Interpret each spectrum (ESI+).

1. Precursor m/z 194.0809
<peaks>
94.065 32 C6H8N+
101.023 6 C4H5O3+
103.054 7 C8H7+
106.065 15 C7H8N+
120.044 11 C7H6NO+
120.081 13 C8H10N+
130.065 100 C9H8N+
131.069 9
148.075 99 C9H10NO+
149.079 10
154.073 5
174.037 7
176.070 30 C10H10NO2+
177.073 6
</peaks>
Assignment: Tentatively 4-(2-aminophenyl)-4-oxobutanoic acid, Nc1ccccc1C(=O)CCC(=O)O (C10H11NO3, [M+H]+). Eluted at 4.9 min.
Structure candidates for C10H11NO3 [M+H]+, most likely first: 4-(2-aminophenyl)-4-oxobutanoic acid, Nc1ccccc1C(=O)CCC(=O)O 0.54; not listed 0.46

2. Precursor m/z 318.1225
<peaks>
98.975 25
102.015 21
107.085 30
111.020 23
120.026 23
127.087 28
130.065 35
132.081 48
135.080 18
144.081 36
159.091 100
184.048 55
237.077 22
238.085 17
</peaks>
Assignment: By mass alone: 159.091 C10H11N2+, 144.081 C10H10N+, 132.081 C9H10N+, 130.065 C9H8N+, 107.085 C8H11+. No confident formula. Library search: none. Eluted at 5.1 min.

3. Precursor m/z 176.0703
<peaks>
91.054 4 C7H7+
103.054 14 C8H7+
130.065 100 C9H8N+ indolylmethyl (quinolinium)
131.068 9
131.085 6
176.070 8 C10H10NO2+ precursor
</peaks>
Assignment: Likely Indole-3-acetic acid, O=C(O)Cc1c[nH]c2ccccc12 (C10H9NO2, [M+H]+). Class: Indoles and derivatives. Eluted at 5.2 min.
Structure candidates for C10H9NO2 [M+H]+, most likely first: Indole-3-acetic acid, O=C(O)Cc1c[nH]c2ccccc12 0.74; not listed 0.26

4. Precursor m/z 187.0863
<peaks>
91.055 5 C7H7+
119.049 13 C8H7O+
120.044 6 C7H6NO+
159.092 5 C10H11N2+
187.086 100 C11H11N2O+ precursor
</peaks>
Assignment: Likely formula C11H10N2O ([M+H]+, ion C11H11N2O+). Eluted at 5.2 min.
Structure candidates for C11H10N2O [M+H]+, most likely first: 4-(2-methylpyrimidin-4-yl)phenol, Cc1nccc(-c2ccc(O)cc2)n1 0.06; 2-(6-methylpyrimidin-4-yl)phenol, Cc1cc(-c2ccccc2O)ncn1 0.05; Cc1cnc(-c2ccc(O)cc2)cn1 (in silico) 0.03; not listed 0.86

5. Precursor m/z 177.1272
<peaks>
91.054 24 C7H7+
103.054 5 C8H7+
105.070 4 C8H9+
116.061 4 C9H8+•
117.070 5 C9H9+
119.085 14 C9H11+
130.065 34
131.068 4
131.085 25 C10H11+
147.080 24 C10H11O+
159.117 8 C12H15+
162.103 14 C11H14O+•
175.086 8
177.127 100 C12H17O+ precursor
</peaks>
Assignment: Likely formula C12H16O ([M+H]+, ion C12H17O+). Eluted at 5.2 min.

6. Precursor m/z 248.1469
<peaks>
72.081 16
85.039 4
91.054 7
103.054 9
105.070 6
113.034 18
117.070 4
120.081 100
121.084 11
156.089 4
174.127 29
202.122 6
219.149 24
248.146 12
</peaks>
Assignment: By mass alone: 174.127 C12H16N+, 120.081 C8H10N+, 105.070 C8H9+, 103.054 C8H7+, 91.054 C7H7+, 72.081 C4H10N+. Formula candidates: C15H22NS+ 0.14. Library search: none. Eluted at 5.4 min.

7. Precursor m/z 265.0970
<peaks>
167.060 8 C11H7N2+
185.070 4 C11H9N2O+
206.083 49 C14H10N2+•
207.089 15
208.094 2
219.091 12 C15H11N2+
220.095 2
235.086 5 C15H11N2O+
246.094 3
247.086 17 C16H11N2O+
248.091 5
265.097 100 C16H13N2O2+ precursor
</peaks>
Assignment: Likely Perlolyrine, OCc1ccc(-c2nccc3c2[nH]c2ccccc23)o1 (C16H12N2O2, [M+H]+). Eluted at 5.4 min.
Structure candidates for C16H12N2O2 [M+H]+, most likely first: Perlolyrine, OCc1ccc(-c2nccc3c2[nH]c2ccccc23)o1 0.74; not listed 0.26

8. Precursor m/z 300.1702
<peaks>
107.085 6 C8H11+
129.055 4
130.065 100 C9H8N+
131.068 12
135.081 14 C9H11O+
165.075 5
300.169 13 C17H22N3O2+ precursor
</peaks>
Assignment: Likely formula C17H21N3O2 ([M+H]+, ion C17H22N3O2+). Eluted at 5.5 min.

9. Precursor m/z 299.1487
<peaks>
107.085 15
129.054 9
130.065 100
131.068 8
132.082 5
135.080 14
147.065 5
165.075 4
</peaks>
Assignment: Tentative composition C15H23O6+. The call may need more than this one scan. Much of the strong signal is not assigned to this ion. Eluted at 5.6 min.

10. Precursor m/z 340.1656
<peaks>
107.049 14 C7H7O+
136.064 5 C7H8N2O+•
137.070 5
147.044 4 C9H7O2+
149.107 12 C9H13N2+
177.102 28 C10H13N2O+
178.105 5
206.131 4
219.098 4
233.116 7
234.123 39 C12H16N3O2+
235.126 3
243.111 5 C14H15N2O2+
340.165 100 C19H22N3O3+ precursor
</peaks>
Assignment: Likely formula C19H21N3O3 ([M+H]+, ion C19H22N3O3+). This scan alone may not settle the call. Eluted at 5.9 min.

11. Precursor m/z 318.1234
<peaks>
130.065 3 C9H8N+
144.080 4 C10H10N+
171.091 12 C11H11N2+
181.076 4 C12H9N2+
182.083 12 C12H10N2+•
272.117 3 C18H14N3+
274.131 3
298.155 3
316.164 3
318.124 100 C19H16N3O2+ precursor
</peaks>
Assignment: Tentative composition C19H16N3O2+. Eluted at 5.9 min.

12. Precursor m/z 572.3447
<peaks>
70.065 81 C4H8N+
72.081 13 C4H10N+
98.060 16 C5H8NO+
120.081 28 C8H10N+
126.055 17 C6H8NO2+
169.134 31 C9H17N2O+
195.114 8 C10H15N2O2+
197.128 25 C10H17N2O2+
217.134 44 C13H17N2O+
245.129 28 C14H17N2O2+
279.170 23 C15H23N2O3+
376.224 24 C20H30N3O4+
473.276 25 C25H37N4O5+
572.345 100 C30H46N5O6+ precursor
</peaks>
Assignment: [M+H]+ of C30H45N5O6; a weak lead is CC(C)CC(NC(=O)C(Cc1ccccc1)NC(=O)C1CCCN1C(=O)C1CCCN1C(=O)C(N)C(C)C)C(=O)O or something close to it. Eluted at 6.3 min.
Structure candidates for C30H45N5O6 [M+H]+, most likely first: CC(C)CC(NC(=O)C(Cc1ccccc1)NC(=O)C1CCCN1C(=O)C1CCCN1C(=O)C(N)C(C)C)C(=O)O 0.62; not listed 0.38

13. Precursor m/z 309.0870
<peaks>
180.080 5 C13H10N+
205.075 7 C14H9N2+
206.083 27 C14H10N2+•
207.090 13
217.077 6 C15H9N2+
232.061 4 C12H10NO4+
234.077 3
235.086 11 C15H11N2O+
263.081 100 C16H11N2O2+
264.085 18
281.092 5 C16H13N2O3+
291.077 25 C17H11N2O3+
292.079 4
309.087 72 C17H13N2O4+ precursor
</peaks>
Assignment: Likely Flazin, O=C(O)c1cc2c([nH]c3ccccc32)c(-c2ccc(CO)o2)n1 (C17H12N2O4, [M+H]+). Class: Harmala alkaloids. Eluted at 6.5 min.
Structure candidates for C17H12N2O4 [M+H]+, most likely first: Flazin, O=C(O)c1cc2c([nH]c3ccccc32)c(-c2ccc(CO)o2)n1 0.81; not listed 0.19

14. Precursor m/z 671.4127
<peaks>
70.065 18 C4H8N+
120.081 21 C8H10N+
126.055 16 C6H8NO2+
171.149 11 C9H19N2O+
195.113 8 C10H15N2O2+
217.133 31 C13H17N2O+
245.128 33 C14H17N2O2+
263.139 7 C14H19N2O3+
279.170 25 C15H23N2O3+
360.192 10 C19H26N3O4+
376.223 35 C20H30N3O4+
473.275 100 C25H37N4O5+
474.280 25
671.411 67 C35H55N6O7+ precursor
</peaks>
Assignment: [M+H]+ of C35H54N6O7; a weak lead is CC(C)CC(NC(=O)C(Cc1ccccc1)NC(=O)C1CCCN1C(=O)C1CCCN1C(=O)C(NC(=O)C(N)C(C)C)C(C)C)C(=O)O or something close to it. Eluted at 6.6 min.
Structure candidates for C35H54N6O7 [M+H]+, most likely first: CC(C)CC(NC(=O)C(Cc1ccccc1)NC(=O)C1CCCN1C(=O)C1CCCN1C(=O)C(NC(=O)C(N)C(C)C)C(C)C)C(=O)O 0.57; CCC(C)C(NC(=O)C(Cc1ccccc1)NC(=O)C1CCCN1C(=O)C1CCCN1C(=O)C(NC(=O)C(N)C(C)C)C(C)C)C(=O)O (in silico) 0.05; not listed 0.38

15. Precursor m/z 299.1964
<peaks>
70.065 18 C4H8N+
116.070 100 C5H10NO2+
117.074 7
127.111 5 C8H15O+
173.093 9 C7H13N2O3+
</peaks>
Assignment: Likely 1-[2-(octanoylamino)acetyl]pyrrolidine-2-carboxylic acid, CCCCCCCC(=O)NCC(=O)N1CCCC1C(=O)O or a close isomer (C15H26N2O4, [M+H]+). Class: Carboxylic acids and derivatives. Eluted at 7.0 min.
Structure candidates for C15H26N2O4 [M+H]+, most likely first: 1-[2-(octanoylamino)acetyl]pyrrolidine-2-carboxylic acid, CCCCCCCC(=O)NCC(=O)N1CCCC1C(=O)O 0.75; not listed 0.25

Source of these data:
Sample origin: Burkholderia
Mass spectrometer: impact
Time: 48 h
Medium: LB
Extract: ethyl acetate
Data set: Burkholderia trimethoprim LB
